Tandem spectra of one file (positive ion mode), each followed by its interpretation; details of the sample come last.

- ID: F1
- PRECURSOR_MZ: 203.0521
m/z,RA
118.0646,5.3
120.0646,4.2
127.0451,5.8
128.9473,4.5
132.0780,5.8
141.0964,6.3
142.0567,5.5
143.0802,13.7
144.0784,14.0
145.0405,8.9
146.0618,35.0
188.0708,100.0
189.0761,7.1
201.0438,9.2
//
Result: Reads as calcium adduct ion (CaC8H16OCl+). Confidence 0.52. Eluted at 1.0 min.

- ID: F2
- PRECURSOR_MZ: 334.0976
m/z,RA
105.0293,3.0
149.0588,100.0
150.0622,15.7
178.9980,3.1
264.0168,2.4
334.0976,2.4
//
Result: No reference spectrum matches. Formula: undetermined. Eluted at 1.7 min.

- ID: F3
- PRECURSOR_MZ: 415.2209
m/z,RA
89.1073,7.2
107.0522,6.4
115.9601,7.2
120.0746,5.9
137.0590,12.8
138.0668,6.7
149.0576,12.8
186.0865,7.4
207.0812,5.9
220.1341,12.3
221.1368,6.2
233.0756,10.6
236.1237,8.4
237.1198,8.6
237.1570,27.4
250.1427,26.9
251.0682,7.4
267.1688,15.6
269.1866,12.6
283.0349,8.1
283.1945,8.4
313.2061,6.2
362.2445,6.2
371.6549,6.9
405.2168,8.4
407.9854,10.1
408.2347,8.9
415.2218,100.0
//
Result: Ion formula probably C23H31N2O5+. A better scan would help confirm this. Confidence 0.68. Eluted at 3.0 min.
Assigned peaks: 89.1073: C4H13N2+; 137.0590: C8H9O2+; 207.0812: C15H11O+; 220.1341: C13H18NO2+; 250.1427: C14H20NO3+; 251.0682: C11H11N2O5+; 267.1688: C14H23N2O3+; 269.1866: C14H25N2O3+; 415.2218: C23H31N2O5+ precursor

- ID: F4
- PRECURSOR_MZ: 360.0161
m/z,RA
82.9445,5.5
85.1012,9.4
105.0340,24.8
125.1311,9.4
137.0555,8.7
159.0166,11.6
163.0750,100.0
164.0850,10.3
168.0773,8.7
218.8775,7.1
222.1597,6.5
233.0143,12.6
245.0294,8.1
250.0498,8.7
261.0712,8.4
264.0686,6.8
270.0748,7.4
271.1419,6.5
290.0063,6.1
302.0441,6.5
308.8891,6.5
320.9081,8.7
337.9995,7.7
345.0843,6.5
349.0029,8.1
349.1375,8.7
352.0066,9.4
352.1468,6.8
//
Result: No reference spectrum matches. Formula: undetermined. Small ions: 85.1012 C6H13+. Eluted at 3.2 min.

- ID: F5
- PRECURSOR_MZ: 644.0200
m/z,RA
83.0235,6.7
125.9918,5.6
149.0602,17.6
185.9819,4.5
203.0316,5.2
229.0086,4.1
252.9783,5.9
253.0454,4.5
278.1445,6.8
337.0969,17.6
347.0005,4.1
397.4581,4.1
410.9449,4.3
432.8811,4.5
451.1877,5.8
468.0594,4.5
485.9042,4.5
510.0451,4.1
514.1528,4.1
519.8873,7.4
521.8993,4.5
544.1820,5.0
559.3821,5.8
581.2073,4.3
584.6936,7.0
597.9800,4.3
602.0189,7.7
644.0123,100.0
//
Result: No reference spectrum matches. Formula: undetermined. Neutral losses: C2H6O to 597.9800. Small ions: 83.0235 C3H3N2O+. Eluted at 3.3 min.

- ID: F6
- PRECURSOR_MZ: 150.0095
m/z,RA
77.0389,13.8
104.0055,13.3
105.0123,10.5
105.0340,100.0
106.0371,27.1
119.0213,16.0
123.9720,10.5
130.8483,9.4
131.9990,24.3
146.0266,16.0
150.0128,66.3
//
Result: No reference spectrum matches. Formula: undetermined. Neutral losses: H2O to 131.9990. Eluted at 3.5 min.

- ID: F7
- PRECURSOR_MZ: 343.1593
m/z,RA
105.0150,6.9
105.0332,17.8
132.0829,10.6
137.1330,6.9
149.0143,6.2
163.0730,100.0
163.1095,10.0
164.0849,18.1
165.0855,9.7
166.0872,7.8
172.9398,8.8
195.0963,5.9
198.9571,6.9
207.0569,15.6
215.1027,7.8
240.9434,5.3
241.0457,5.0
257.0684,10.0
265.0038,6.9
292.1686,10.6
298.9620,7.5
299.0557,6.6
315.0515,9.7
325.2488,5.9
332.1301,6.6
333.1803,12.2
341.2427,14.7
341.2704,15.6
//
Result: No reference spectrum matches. Tentative formulas, best first: C18H23N4OS+, score 0.14. Small ions: 137.1330 C10H17+. Eluted at 4.0 min.

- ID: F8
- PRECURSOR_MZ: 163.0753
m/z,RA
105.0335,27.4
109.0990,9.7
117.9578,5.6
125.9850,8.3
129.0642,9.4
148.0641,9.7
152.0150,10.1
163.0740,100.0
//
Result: C10H11O2+; most likely C10H10O2 as [M+H]+. No structure assigned. Eluted at 4.4 min.

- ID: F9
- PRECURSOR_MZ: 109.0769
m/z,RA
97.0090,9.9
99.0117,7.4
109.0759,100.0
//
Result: Ion formula probably C6H9N2+. A better scan would help confirm this. Eluted at 9.0 min.

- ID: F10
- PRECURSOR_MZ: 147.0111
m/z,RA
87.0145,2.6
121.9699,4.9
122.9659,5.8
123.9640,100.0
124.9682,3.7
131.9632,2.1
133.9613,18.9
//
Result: Likely inorganic or metal-containing ion. Confidence 0.80. Eluted at 10.1 min.

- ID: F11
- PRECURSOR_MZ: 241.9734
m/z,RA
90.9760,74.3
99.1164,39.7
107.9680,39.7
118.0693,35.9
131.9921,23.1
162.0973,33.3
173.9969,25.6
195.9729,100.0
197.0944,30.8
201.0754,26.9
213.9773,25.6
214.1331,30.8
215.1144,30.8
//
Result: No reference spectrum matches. Formula: undetermined. Neutral losses: CO to 213.9773. Eluted at 10.2 min.

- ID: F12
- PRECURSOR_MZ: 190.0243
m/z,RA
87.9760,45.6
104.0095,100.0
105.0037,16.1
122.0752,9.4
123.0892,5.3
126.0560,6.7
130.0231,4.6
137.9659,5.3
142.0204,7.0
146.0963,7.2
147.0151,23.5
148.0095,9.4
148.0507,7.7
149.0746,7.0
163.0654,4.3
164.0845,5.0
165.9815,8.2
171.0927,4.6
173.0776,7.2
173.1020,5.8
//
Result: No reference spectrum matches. Formula: undetermined. Eluted at 10.3 min.

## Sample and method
Organism or sample type: Homo sapiens
Acquired on: impact
Preparation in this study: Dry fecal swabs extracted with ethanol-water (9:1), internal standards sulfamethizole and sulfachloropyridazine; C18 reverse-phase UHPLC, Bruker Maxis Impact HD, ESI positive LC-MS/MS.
Clinical group: healthy
Time: day 24
Extract: ethanol-water (9:1)
Method: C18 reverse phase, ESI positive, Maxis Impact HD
Material: feces
Project: Malawi Legume Study
